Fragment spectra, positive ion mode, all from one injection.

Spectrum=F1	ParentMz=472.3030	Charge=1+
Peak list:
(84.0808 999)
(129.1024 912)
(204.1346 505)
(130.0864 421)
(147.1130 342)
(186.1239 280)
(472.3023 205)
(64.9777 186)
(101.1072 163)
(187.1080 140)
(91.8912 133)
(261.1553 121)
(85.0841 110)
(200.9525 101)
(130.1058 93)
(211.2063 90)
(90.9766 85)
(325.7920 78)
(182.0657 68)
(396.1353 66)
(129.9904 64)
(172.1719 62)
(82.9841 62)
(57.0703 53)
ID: Composition C26H43NNaO5+; not identified further. Another ion of the same compound would help confirm this. Retention 4.4 min.

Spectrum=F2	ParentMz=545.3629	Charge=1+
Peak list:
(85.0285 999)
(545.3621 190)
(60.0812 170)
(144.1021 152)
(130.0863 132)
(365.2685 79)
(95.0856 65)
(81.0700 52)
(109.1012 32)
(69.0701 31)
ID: Fragments with one fitting formula: 144.1021 C7H14NO2+, 130.0863 C6H12NO2+, 95.0856 C7H11+, 85.0285 C4H5O2+, 81.0700 C6H9+, 60.0812 C3H10N+. Retention 4.4 min.

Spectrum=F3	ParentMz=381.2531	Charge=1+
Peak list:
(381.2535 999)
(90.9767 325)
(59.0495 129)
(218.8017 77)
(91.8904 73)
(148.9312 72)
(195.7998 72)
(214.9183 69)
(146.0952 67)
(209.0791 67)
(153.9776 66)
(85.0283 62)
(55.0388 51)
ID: Fragments with one fitting formula: 85.0283 C4H5O2+, 59.0495 C3H7O+. Retention 4.8 min.

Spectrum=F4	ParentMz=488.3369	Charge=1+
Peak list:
(85.0284 999) = C4H5O2+
(488.3363 159) = precursor
(60.0813 109) = C3H10N+
(145.0499 73) = C6H9O4+
(90.9767 70)
(80.9480 66)
(64.9778 57)
(216.9230 50)
(144.1020 48) = C7H14NO2+
(394.8589 44)
(193.8863 43)
(314.7961 41)
ID: Probably CAR 22:6;O, C29H45NO5, as [M+H]+. Retention 4.9 min.

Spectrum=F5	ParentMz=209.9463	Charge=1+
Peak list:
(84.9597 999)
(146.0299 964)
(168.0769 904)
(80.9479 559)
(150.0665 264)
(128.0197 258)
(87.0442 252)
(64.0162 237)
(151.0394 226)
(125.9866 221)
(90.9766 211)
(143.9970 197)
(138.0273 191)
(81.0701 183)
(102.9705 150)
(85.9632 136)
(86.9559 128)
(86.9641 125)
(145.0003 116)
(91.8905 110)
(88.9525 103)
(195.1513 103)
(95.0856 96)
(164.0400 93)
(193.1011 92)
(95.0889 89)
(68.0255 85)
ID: Unknown. Retention 5.0 min.

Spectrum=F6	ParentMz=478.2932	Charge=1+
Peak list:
(104.1069 999) = C5H14NO+
(90.9766 250)
(184.0733 177) = C5H15NO4P+
(86.0964 169) = C5H12N+
(314.8351 98)
(124.9997 97) = C2H6O4P+
(430.3207 85)
(372.9129 84)
(396.3086 83)
(226.2508 83)
(369.6789 75)
(162.0675 70)
(142.8235 68)
(64.9777 65)
(94.0443 64)
(80.9420 57)
ID: Ion formula probably C23H45NO7P+. This scan alone may not settle the call. Retention 5.1 min.
Possible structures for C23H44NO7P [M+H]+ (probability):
25% GP-NAE 18:2, CCCCCC=CCC=CCCCCCCCC(=O)NCCOP(=O)(O)OCC(O)CO
5% CCCCCC=CCC=CCCCCCCCC(=O)C(CN)OP(=O)(O)OCC(O)CO
70% none of these

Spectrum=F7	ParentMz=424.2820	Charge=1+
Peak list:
(252.2684 999) = C17H34N+
(90.9766 688)
(270.2788 485) = C17H36NO+
(220.9346 398)
(424.2823 244) = precursor
(406.2714 226) = C20H41NO5P+ (H2O lost)
(253.2715 193)
(288.9217 180)
(271.2822 145)
(84.0808 107) = C5H10N+
(155.0103 99) = C3H8O5P+
(83.0855 70) = C6H11+
(85.0283 64) = C4H5O2+
(81.0699 59) = C6H9+
(89.0596 54) = C4H9O2+
(350.2446 46) = C17H37NO4P+ (C3H6O2 lost)
(195.1230 41)
(69.0702 38)
(112.1123 31)
(319.1472 30)
ID: Ion formula probably C20H43NO6P+. Class: Glycerophospholipids. Retention 5.2 min.

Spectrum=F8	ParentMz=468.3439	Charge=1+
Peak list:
(104.1070 999) = C5H14NO+
(85.0285 786) = C4H5O2+
(89.0596 198)
(296.2580 178)
(128.9537 165)
(60.0812 149) = C3H10N+
(239.1488 127)
(81.0700 110) = C6H9+
(155.0106 104) = C3H8O5P+
(91.8924 101)
(133.0861 100)
(86.0965 95) = C5H12N+
(258.1235 94)
(91.8899 93)
(336.7336 86)
(88.0393 84) = C3H6NO2+
(227.0937 81)
(67.0545 80) = C5H7+
(83.0856 76) = C6H11+
(184.0733 74) = C5H15NO4P+
(57.0702 73) = C4H9+
(94.9283 62)
(79.0544 60) = C6H7+
(51.0659 57)
(57.0338 56) = C3H5O+
(87.0069 55) = C3H3O3+
(70.0239 52)
(51.9722 52)
ID: Probably LPC O-15:0, C23H50NO6P, as [M+H]+. This scan alone may not settle the call. Retention 5.2 min.

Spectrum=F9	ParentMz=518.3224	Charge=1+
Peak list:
(146.9819 999) = C2H5NaO4P+
(86.0964 382) = C5H12N+
(313.2734 358) = C19H37O3+
(459.2476 193) = C21H41NaO7P+ (C3H9N lost)
(57.0703 101) = C4H9+
(71.0858 96) = C5H11+
(518.3225 82) = precursor
(314.2769 70)
(95.0855 67) = C7H11+
(104.1070 66) = C5H14NO+
(460.2512 54)
(85.1012 49) = C6H13+
(81.0700 46) = C6H9+
(83.0856 42) = C6H11+
(184.0735 32)
ID: Probably LPC 16:0, C24H50NO7P, as [M+Na]+. Retention 5.2 min.

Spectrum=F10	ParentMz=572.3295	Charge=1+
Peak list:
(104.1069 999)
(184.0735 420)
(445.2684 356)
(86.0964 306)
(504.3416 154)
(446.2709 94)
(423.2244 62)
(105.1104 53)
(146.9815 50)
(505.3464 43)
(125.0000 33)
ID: Fragments with one fitting formula: 104.1069 C5H14NO+, 86.0964 C5H12N+. Retention 5.4 min.

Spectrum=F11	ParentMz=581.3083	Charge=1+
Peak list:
(155.0104 999) = C3H8O5P+
(339.2889 528) = C21H39O3+
(98.9841 282) = H4O4P+
(81.0700 174) = C6H9+
(83.0855 135) = C6H11+
(95.0853 133) = C7H11+
(90.9765 130)
(97.1012 129) = C7H13+
(135.1171 123) = C10H15+
(104.1070 116)
(265.2528 104) = C18H33O+
(109.1012 104) = C8H13+
(69.0702 97) = C5H9+
(340.2935 94)
(149.1325 90) = C11H17+
(109.0286 85) = C6H5O2+
(197.1209 81)
(121.1013 80) = C9H13+
(481.1206 77)
(329.1282 76)
(67.0546 76) = C5H7+
(509.5134 70)
(83.0833 64)
(71.0215 63)
(179.1462 60)
(207.7835 59)
(54.0693 57)
(55.0546 52) = C4H7+
ID: A weak lead: LPI 18:1, C27H51O12P, [M+H-H2O]+. Retention 5.5 min.

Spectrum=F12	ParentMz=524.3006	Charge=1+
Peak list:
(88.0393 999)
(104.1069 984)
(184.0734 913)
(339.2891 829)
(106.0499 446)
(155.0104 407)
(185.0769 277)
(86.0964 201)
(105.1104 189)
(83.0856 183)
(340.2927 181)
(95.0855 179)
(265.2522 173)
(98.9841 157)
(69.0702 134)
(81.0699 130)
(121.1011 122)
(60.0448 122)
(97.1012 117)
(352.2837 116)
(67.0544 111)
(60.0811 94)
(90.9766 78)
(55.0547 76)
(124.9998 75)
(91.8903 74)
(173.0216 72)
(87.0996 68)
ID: Fragments with one fitting formula: 121.1011 C9H13+, 106.0499 C3H8NO3+, 104.1069 C5H14NO+, 97.1012 C7H13+, 95.0855 C7H11+, 88.0393 C3H6NO2+, 86.0964 C5H12N+, 83.0856 C6H11+, 81.0699 C6H9+, 69.0702 C5H9+, 67.0544 C5H7+, 60.0811 C3H10N+, 60.0448 C2H6NO+, 55.0547 C4H7+. Retention 5.5 min.

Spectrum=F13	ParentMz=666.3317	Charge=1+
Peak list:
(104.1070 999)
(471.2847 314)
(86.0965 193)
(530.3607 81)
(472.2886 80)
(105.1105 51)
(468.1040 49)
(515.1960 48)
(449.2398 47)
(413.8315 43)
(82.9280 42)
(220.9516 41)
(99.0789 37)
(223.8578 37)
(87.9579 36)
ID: Fragments with one fitting formula: 104.1070 C5H14NO+, 86.0965 C5H12N+. Retention 5.6 min.

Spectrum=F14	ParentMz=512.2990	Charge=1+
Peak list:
(327.2890 999) = C20H39O3+
(88.0393 639) = C3H6NO2+
(155.0104 452) = C3H8O5P+
(184.0733 373) = C5H15NO4P+
(104.1069 369) = C5H14NO+
(106.0499 364) = C3H8NO3+
(328.2918 181)
(57.0703 177) = C4H9+
(105.1104 127)
(407.2549 111) = C20H40O6P+
(95.0854 104) = C7H11+
(185.0770 103)
(60.0448 95) = C2H6NO+
(71.0858 88) = C5H11+
(98.9841 87) = H4O4P+
(173.0212 84) = C3H10O6P+
(81.0700 79) = C6H9+
(85.1013 77) = C6H13+
(97.1012 71) = C7H13+
(91.8918 61)
(340.2841 61) = C20H38NO3+
(109.1012 59) = C8H13+
(83.0856 55) = C6H11+
(89.0595 51) = C4H9O2+
(86.0964 46) = C5H12N+
(90.9766 46)
(89.0427 41)
(69.0701 35)
ID: A weak lead: LPS 17:0, C23H46NO9P, [M+H]+. Retention 5.6 min.

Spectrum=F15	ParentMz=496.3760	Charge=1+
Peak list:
(104.1070 999) = C5H14NO+
(184.0735 436) = C5H15NO4P+
(86.0965 133) = C5H12N+
(60.0812 57) = C3H10N+
(125.0000 49) = C2H6O4P+
(105.1104 48)
(496.3743 35) = precursor
ID: Probably LPC O-17:0, C25H54NO6P, as [M+H]+. Retention 5.6 min.

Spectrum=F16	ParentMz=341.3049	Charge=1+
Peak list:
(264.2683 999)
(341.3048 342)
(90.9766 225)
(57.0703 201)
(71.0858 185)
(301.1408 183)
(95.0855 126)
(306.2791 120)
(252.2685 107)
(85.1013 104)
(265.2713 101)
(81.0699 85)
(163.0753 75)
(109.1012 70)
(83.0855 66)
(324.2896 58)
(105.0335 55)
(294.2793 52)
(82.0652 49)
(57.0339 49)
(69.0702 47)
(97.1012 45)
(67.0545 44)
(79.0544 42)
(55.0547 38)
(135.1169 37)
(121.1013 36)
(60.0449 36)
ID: Composition C21H41O3+; not identified further. May be an in-source fragment. Retention 5.8 min.

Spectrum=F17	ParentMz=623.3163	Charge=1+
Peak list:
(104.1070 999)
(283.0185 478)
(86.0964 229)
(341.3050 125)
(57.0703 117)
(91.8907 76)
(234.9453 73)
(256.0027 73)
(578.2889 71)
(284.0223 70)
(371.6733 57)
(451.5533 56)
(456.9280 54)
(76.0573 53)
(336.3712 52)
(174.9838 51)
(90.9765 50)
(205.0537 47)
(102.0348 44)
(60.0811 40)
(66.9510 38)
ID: Fragments with one fitting formula: 104.1070 C5H14NO+, 86.0964 C5H12N+, 57.0703 C4H9+. Retention 5.8 min.

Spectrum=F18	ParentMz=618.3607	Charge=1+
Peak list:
(341.3046 999) = C21H41O3+
(155.0103 258) = C3H8O5P+
(342.3081 250)
(57.0703 106) = C4H9+
(71.0857 98) = C5H11+
(95.0855 74) = C7H11+
(98.9842 65) = H4O4P+
(81.0700 58) = C6H9+
(85.1011 50) = C6H13+
(109.1012 41) = C8H13+
(97.1012 39)
(83.0856 32)
(109.0284 32)
(317.0629 30)
ID: Probably LPI 18:0, C27H53O12P, as [M+NH4]+. Retention 6.0 min.

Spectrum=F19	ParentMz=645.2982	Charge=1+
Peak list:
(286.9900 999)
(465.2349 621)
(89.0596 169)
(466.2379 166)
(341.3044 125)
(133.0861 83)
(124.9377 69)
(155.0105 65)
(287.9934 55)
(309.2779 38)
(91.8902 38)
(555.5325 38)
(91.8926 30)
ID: Mass differences fit C6H12O6 to 465.2349. Fragments with one fitting formula: 133.0861 C6H13O3+, 89.0596 C4H9O2+. Retention 6.0 min.

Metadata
Organism: Homo sapiens
Instrument: Q Exactive
Preparation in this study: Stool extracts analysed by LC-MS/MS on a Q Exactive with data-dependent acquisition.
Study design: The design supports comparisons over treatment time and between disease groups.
Clinical group: Crohn's disease
Time: week 0
Material: feces
Title: Untargeted Metabolomics Samples UCSD
